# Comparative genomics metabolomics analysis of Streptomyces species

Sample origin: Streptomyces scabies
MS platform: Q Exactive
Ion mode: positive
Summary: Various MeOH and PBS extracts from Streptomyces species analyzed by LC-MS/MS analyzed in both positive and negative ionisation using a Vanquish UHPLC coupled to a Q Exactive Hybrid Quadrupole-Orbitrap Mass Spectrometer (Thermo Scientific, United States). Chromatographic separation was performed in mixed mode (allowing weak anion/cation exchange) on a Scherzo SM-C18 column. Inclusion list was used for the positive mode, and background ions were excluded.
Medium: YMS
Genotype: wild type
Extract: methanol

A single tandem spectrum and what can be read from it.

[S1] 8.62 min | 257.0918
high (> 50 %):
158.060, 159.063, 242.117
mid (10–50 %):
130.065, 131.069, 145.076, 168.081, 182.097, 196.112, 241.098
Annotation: Ion C14H13N2O3+, likely [M+H]+ of C14H12N2O3; structure open. This scan alone may not settle the call.
Candidates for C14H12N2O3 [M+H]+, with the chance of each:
  0.10 Cc1[nH]c2ccccc2n2c(=O)c(CC(=O)O)cc1-2
  0.90 not listed
Peak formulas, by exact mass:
  m/z 130.065 C9H8N+
  m/z 145.076 C9H9N2+
  m/z 158.060 C10H8NO+
  m/z 168.081 C12H10N+
  m/z 182.097 C13H12N+
